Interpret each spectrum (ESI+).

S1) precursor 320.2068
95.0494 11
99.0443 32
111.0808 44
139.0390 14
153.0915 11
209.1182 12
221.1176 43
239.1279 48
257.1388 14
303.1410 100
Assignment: Likely formula C15H26O6 ([M+NH4]+, ion C15H30NO6+). tR 1.5 min.
Fragment ions: 95.0494 C6H7O+; 99.0443 C5H7O2+; 111.0808 C7H11O+; 139.0390 C7H7O3+; 153.0915 C9H13O2+; 209.1182 C12H17O3+; 221.1176 C13H17O3+; 239.1279 C13H19O4+; 257.1388 C13H21O5+

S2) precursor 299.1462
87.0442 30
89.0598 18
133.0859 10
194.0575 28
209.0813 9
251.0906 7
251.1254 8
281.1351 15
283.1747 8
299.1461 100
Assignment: Likely formula C13H24O6 ([M+Na]+, ion C13H24NaO6+). A better scan would help confirm this. tR 1.5 min.
Fragment ions: 87.0442 C4H7O2+; 89.0598 C4H9O2+; 133.0859 C6H13O3+; 251.1254 C12H20NaO4+; 281.1351 C13H22NaO5+; 299.1461 precursor

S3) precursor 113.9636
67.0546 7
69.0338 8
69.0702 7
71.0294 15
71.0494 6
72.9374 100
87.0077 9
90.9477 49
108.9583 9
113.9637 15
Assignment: Reads as iron adduct ion (FeC2H4NO+). tR 1.3 min.

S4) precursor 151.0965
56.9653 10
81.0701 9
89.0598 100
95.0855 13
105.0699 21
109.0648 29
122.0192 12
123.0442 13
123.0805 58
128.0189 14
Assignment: [M+H]+ of C6H14O4; best candidate, uncertain: Triethylene glycol, OCCOCCOCCO. Some main peaks are unassigned, so the spectrum may be mixed. tR 1.4 min.

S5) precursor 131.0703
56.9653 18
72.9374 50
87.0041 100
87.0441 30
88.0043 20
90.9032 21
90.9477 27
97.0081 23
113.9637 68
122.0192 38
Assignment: Ion formula probably C6H11O3+. This ion alone may not settle the call. Some main peaks are unassigned, so the spectrum may be mixed. tR 1.2 min.

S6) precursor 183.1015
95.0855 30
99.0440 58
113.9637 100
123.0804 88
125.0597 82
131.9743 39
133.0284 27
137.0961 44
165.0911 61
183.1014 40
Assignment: Likely formula C10H14O3 ([M+H]+, ion C10H15O3+). tR 1.2 min.
Fragment ions: 95.0855 C7H11+; 99.0440 C5H7O2+; 123.0804 C8H11O+; 125.0597 C7H9O2+; 137.0961 C9H13O+; 165.0911 C10H13O2+; 183.1014 precursor

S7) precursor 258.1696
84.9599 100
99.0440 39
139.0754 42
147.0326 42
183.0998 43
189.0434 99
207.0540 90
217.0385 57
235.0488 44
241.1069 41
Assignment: Ion formula probably C13H24NO4+. A better scan would help confirm this. Some main peaks are unassigned, so the spectrum may be mixed. tR 1.4 min.

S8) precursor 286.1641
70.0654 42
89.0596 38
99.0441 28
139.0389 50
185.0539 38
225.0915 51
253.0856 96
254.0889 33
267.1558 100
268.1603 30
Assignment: Ion formula probably C14H24NO5+. A better scan would help confirm this. tR 1.5 min.

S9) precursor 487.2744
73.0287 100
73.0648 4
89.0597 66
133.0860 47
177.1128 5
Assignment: Ion formula probably C21H43O12+. tR 1.2 min.
Chance of each structure for C21H42O12 [M+H]+: O=COCCOCCOCCOCCOCCOCCOCCOCCOCCOCCO (in silico), p=0.14; other, p=0.86
Fragment ions: 73.0287 C3H5O2+; 73.0648 C4H9O+; 89.0597 C4H9O2+; 133.0860 C6H13O3+; 177.1128 C8H17O4+

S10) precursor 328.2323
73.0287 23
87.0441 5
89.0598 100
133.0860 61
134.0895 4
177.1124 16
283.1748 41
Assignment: [M+NH4]+ of C14H30O7; best candidate, uncertain: CCOCCOCCOCCOCCOCCOCCO. Class: Organooxygen compounds. tR 1.4 min.
Chance of each structure for C14H30O7 [M+NH4]+: CCOCCOCCOCCOCCOCCOCCO, p=0.61; other, p=0.39
Fragment ions: 73.0287 C3H5O2+; 87.0441 C4H7O2+; 89.0598 C4H9O2+; 133.0860 C6H13O3+; 177.1124 C8H17O4+; 283.1748 C12H27O7+

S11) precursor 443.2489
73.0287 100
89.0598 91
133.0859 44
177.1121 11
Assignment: Likely formula C19H38O11 ([M+H]+, ion C19H39O11+). tR 1.2 min.
Chance of each structure for C19H38O11 [M+H]+: O=COCCOCCOCCOCCOCCOCCOCCOCCOCCO (in silico), p=0.17; O=C(O)CCOCCOCCOCCOCCOCCOCCOCCOCCO, p=0.05; other, p=0.78
Fragment ions: 73.0287 C3H5O2+; 89.0598 C4H9O2+; 133.0859 C6H13O3+; 177.1121 C8H17O4+

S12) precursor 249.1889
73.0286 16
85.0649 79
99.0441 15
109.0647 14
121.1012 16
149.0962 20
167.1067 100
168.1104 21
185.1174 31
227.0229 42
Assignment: No confident match or formula. tR 1.3 min.

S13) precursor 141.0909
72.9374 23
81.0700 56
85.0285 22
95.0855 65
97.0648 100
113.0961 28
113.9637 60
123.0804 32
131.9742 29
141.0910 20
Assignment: Likely formula C8H12O2 ([M+H]+, ion C8H13O2+). tR 1.2 min.
Fragment ions: 81.0700 C6H9+; 85.0285 C4H5O2+; 95.0855 C7H11+; 97.0648 C6H9O+; 113.0961 C7H13O+; 123.0804 C8H11O+; 141.0910 precursor

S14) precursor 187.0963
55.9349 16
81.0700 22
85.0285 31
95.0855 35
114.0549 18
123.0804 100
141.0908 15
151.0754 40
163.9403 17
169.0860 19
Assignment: Likely formula C9H14O4 ([M+H]+, ion C9H15O4+). tR 1.3 min.
Fragment ions: 81.0700 C6H9+; 85.0285 C4H5O2+; 95.0855 C7H11+; 123.0804 C8H11O+; 141.0908 C8H13O2+; 151.0754 C9H11O2+; 169.0860 C9H13O3+

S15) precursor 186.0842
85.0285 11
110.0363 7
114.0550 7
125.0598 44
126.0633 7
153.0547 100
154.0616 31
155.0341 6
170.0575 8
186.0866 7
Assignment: [M+H]+ of C9H12O4; best candidate, uncertain: 3,4,5-Trimethoxyphenol, COc1cc(O)cc(OC)c1OC. What was isolated is the M+1 isotope of that ion. tR 1.5 min.

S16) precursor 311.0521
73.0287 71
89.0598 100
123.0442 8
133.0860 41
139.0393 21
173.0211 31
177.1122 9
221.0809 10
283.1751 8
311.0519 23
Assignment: Ion formula C15H12NaO6+; adduct and structure open. This ion alone may not settle the call. tR 1.5 min.

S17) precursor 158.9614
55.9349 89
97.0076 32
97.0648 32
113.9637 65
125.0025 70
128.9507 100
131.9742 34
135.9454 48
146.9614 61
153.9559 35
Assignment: Likely inorganic or metal-containing ion. tR 1.5 min.

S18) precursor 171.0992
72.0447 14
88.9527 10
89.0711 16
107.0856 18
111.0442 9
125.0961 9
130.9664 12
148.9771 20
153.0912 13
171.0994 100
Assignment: Ion formula C7H16NaO3+; adduct and structure open. This ion alone may not settle the call. tR 1.5 min.

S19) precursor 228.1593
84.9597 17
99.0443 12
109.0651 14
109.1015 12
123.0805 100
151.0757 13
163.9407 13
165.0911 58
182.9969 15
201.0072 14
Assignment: Likely formula C12H18O3 ([M+NH4]+, ion C12H22NO3+). tR 1.2 min.
Fragment ions: 99.0443 C5H7O2+; 109.0651 C7H9O+; 109.1015 C8H13+; 123.0805 C8H11O+; 151.0757 C9H11O2+; 165.0911 C10H13O2+

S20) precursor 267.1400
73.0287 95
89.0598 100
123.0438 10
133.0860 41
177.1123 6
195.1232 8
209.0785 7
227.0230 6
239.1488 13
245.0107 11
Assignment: Low-mass fragments fit 89.0598 C4H9O2+, 73.0287 C3H5O2+. tR 1.3 min.

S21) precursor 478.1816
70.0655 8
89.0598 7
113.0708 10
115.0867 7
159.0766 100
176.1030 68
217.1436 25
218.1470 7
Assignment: Ranked ion formulas (unconfirmed): C22H28N3O9+ 0.52. If right, neutral C22H27N3O9, [M+H]+. Assuming C22H28N3O9+: peaks explained: 217.1436 C11H21O4+, 176.1030 C6H14N3O3+, 159.0766 C6H11N2O3+, 115.0867 C5H11N2O+, 113.0708 C5H9N2O+, 89.0598 C4H9O2+, 70.0655 C4H8N+. tR 1.2 min.

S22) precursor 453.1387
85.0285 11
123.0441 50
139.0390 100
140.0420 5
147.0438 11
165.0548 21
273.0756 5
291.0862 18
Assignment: [M+H]+ of C21H24O11; a weak lead is Catechin 7-O-glucopyranoside, OCC1OC(Oc2cc(O)c3c(c2)OC(c2ccc(O)c(O)c2)C(O)C3)C(O)C(O)C1O or something close to it. Class: Flavonoids. tR 1.2 min.
Chance of each structure for C21H24O11 [M+H]+: Catechin 7-O-glucopyranoside, OCC1OC(Oc2cc(O)c3c(c2)OC(c2ccc(O)c(O)c2)C(O)C3)C(O)C(O)C1O, p=0.50; Catechin-5-O-glucoside, OCC1OC(Oc2cc(O)cc3c2CC(O)C(c2ccc(O)c(O)c2)O3)C(O)C(O)C1O, p=0.17; Catechin 4'-O-glucopyranoside, OCC1OC(Oc2ccc(C3Oc4cc(O)cc(O)c4CC3O)cc2O)C(O)C(O)C1O, p=0.07; Catechin 3'-glucoside, OCC1OC(Oc2cc(C3Oc4cc(O)cc(O)c4CC3O)ccc2O)C(O)C(O)C1O, p=0.05; other, p=0.21
Fragment ions: 85.0285 C4H5O2+; 123.0441 C7H7O2+; 139.0390 C7H7O3+; 147.0438 C9H7O2+; 165.0548 C9H9O3+; 273.0756 C15H13O5+; 291.0862 C15H15O6+

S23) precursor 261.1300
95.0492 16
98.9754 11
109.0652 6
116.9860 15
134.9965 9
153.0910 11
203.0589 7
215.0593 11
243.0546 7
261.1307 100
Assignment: Ion formula probably C10H22NaO6+. This ion alone may not settle the call. tR 1.4 min.

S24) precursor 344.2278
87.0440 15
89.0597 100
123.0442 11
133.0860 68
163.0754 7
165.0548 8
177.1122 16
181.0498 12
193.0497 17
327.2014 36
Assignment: [M+NH4]+ of C14H30O8, probably heptaethylene glycol, OCCOCCOCCOCCOCCOCCOCCO. tR 1.3 min.
Chance of each structure for C14H30O8 [M+NH4]+: heptaethylene glycol, OCCOCCOCCOCCOCCOCCOCCO, p=0.79; other, p=0.21
Fragment ions: 87.0440 C4H7O2+; 89.0597 C4H9O2+ from *CCOCCO; 123.0442 C7H7O2+; 133.0860 C6H13O3+ from *CCOCCOCCO; 163.0754 C10H11O2+; 165.0548 C9H9O3+; 177.1122 C8H17O4+ from *CCOCCOCCOCCO; 327.2014 C14H31O8+

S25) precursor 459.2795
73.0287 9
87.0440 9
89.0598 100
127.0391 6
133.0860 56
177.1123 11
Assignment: [M+H]+ of C20H42O11; best candidate, uncertain: decaethylene glycol, OCCOCCOCCOCCOCCOCCOCCOCCOCCOCCO. Class: Organooxygen compounds. tR 1.5 min.
Chance of each structure for C20H42O11 [M+H]+: decaethylene glycol, OCCOCCOCCOCCOCCOCCOCCOCCOCCOCCO, p=0.67; other, p=0.33
Fragment ions: 73.0287 C3H5O2+; 87.0440 C4H7O2+; 89.0598 C4H9O2+; 127.0391 C6H7O3+; 133.0860 C6H13O3+; 177.1123 C8H17O4+

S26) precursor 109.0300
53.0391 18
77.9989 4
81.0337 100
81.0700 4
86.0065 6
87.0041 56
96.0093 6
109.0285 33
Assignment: Likely formula C6H4O2 ([M+H]+, ion C6H5O2+). tR 1.4 min.
Chance of each structure for C6H4O2 [M+H]+: 1,4-benzoquinone, O=C1C=CC(=O)C=C1, p=0.30; 1,2-Benzoquinone, O=C1C=CC=CC1=O, p=0.07; 7-oxabicyclo[2.2.1]hepta-3,5-dien-2-one, O=C1C=C2C=CC1O2, p=0.04; other, p=0.59
Fragment ions: 53.0391 C4H5+; 81.0337 C5H5O+; 109.0285 precursor

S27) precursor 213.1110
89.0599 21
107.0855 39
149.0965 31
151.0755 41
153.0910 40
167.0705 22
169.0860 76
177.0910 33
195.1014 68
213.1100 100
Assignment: Neutral losses: H2O to 195.1014, 2 H2O to 177.0910, C2H4O2 to 153.0910. Low-mass fragments fit 149.0965 C10H13O+, 107.0855 C8H11+, 89.0599 C4H9O2+. tR 1.2 min.

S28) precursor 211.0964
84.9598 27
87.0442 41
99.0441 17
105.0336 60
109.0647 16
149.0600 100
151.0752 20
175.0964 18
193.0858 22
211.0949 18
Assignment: [M+H]+ of C11H14O4; a weak lead is 2-(2-Hydroxyethoxy)ethyl benzoate, O=C(OCCOCCO)c1ccccc1 or something close to it. Class: Benzene and substituted derivatives. tR 1.4 min.
Chance of each structure for C11H14O4 [M+H]+: 2-(2-Hydroxyethoxy)ethyl benzoate, O=C(OCCOCCO)c1ccccc1, p=0.40; other, p=0.60
Fragment ions: 87.0442 C4H7O2+; 99.0441 C5H7O2+; 105.0336 C7H5O+; 109.0647 C7H9O+; 149.0600 C9H9O2+; 151.0752 C9H11O2+; 193.0858 C11H13O3+; 211.0949 precursor

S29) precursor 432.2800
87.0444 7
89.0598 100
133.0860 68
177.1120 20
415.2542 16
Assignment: [M+NH4]+ of C18H38O10, probably Nonaethylene glycol, OCCOCCOCCOCCOCCOCCOCCOCCOCCO. Class: Organooxygen compounds. tR 1.4 min.
Chance of each structure for C18H38O10 [M+NH4]+: Nonaethylene glycol, OCCOCCOCCOCCOCCOCCOCCOCCOCCO, p=0.88; other, p=0.12
Fragment ions: 87.0444 C4H7O2+; 89.0598 C4H9O2+ from *CCOCCO; 133.0860 C6H13O3+ from *CCOCCOCCO; 177.1120 C8H17O4+ from *CCOCCOCCOCCO; 415.2542 C18H39O10+

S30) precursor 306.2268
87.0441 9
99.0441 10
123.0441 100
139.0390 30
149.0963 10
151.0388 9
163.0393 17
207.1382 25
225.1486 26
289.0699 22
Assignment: Ion formula probably C15H32NO5+. A better scan would help confirm this. tR 1.5 min.
Fragment ions: 87.0441 C4H7O2+; 99.0441 C5H7O2+; 123.0441 C7H7O2+; 139.0390 C7H7O3+; 149.0963 C10H13O+; 207.1382 C13H19O2+; 225.1486 C13H21O3+

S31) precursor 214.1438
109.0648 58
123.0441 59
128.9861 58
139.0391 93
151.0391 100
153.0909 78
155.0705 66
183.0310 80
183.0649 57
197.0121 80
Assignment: Ion formula probably C11H20NO3+. Some main peaks are unassigned, so the spectrum may be mixed. tR 1.5 min.

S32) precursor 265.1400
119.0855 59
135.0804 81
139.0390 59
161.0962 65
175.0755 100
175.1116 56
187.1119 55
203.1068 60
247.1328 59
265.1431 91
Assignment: No confident match or formula. tR 1.5 min.

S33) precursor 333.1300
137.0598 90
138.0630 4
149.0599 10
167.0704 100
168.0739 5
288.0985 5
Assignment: Ion formula probably C16H22NaO6+. This ion alone may not settle the call. tR 1.5 min.
Fragment ions: 137.0598 C8H9O2+; 149.0599 C9H9O2+; 167.0704 C9H11O3+

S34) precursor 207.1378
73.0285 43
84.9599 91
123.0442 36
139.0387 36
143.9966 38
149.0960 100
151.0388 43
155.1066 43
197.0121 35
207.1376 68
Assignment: Likely formula C13H18O2 ([M+H]+, ion C13H19O2+). tR 1.3 min.
Fragment ions: 73.0285 C3H5O2+; 123.0442 C7H7O2+; 149.0960 C10H13O+; 155.1066 C9H15O2+; 207.1376 precursor

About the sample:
Source given for the study: environmental samples
Instrument: Q Exactive
Preparation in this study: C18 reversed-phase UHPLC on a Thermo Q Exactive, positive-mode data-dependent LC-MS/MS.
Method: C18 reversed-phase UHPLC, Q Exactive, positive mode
Title: EMP 500 Metabolomics
